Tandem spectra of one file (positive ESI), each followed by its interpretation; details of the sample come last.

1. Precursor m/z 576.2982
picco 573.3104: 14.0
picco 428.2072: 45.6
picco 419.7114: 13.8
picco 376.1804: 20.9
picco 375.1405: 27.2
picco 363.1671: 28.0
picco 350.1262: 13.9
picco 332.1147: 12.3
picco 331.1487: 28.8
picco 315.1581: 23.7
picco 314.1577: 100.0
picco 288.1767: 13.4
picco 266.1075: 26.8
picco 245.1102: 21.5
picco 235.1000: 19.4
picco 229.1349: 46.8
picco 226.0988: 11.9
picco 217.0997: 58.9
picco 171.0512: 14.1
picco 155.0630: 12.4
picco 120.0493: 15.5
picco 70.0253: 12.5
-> Unknown. Observed at 1.6 min.

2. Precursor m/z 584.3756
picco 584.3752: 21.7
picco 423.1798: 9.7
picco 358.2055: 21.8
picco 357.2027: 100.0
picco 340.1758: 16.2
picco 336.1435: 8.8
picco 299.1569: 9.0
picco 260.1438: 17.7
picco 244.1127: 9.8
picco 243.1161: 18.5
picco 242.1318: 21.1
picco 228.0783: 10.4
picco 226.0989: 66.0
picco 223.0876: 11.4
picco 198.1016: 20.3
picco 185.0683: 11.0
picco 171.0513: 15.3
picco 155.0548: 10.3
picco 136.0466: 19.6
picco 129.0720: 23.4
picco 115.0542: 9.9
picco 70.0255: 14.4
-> Fragments with one fitting formula: 115.0542 C9H7+. Observed at 2.3 min.

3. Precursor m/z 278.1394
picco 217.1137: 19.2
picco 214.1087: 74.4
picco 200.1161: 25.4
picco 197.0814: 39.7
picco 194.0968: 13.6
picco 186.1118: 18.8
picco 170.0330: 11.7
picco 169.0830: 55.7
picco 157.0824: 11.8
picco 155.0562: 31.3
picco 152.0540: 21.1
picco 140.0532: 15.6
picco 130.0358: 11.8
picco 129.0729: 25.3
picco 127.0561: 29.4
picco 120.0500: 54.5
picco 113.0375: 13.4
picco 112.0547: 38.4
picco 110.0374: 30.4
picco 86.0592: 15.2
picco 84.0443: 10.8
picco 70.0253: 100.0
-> Fragments with one fitting formula: 84.0443 C4H6NO+. Observed at 2.8 min.

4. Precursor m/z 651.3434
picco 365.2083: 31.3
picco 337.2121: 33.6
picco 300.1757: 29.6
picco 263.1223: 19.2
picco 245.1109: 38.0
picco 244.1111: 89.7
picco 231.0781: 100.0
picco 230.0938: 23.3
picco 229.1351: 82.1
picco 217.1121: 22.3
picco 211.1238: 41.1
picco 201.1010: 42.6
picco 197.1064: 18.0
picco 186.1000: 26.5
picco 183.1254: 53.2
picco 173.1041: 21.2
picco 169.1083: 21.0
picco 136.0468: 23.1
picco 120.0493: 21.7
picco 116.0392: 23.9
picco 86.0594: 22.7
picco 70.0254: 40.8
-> Fragments with one fitting formula: 169.1083 C7H13N4O+, 86.0594 C4H8NO+. Observed at 3.5 min.

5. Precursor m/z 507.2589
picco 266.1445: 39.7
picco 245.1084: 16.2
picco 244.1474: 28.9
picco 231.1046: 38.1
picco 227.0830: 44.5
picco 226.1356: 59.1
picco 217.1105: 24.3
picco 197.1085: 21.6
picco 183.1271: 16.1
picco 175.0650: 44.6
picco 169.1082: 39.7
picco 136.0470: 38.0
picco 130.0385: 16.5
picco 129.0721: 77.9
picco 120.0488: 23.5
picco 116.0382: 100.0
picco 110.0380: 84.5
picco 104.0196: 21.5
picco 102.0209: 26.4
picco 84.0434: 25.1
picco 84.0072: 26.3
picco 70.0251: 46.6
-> Fragments with one fitting formula: 169.1082 C7H13N4O+. Observed at 9.8 min.

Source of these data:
Source: Paenibacillus
MS platform: impact HD
Time: 48 h
Material: bacterial culture extract
Medium: BHI
Title: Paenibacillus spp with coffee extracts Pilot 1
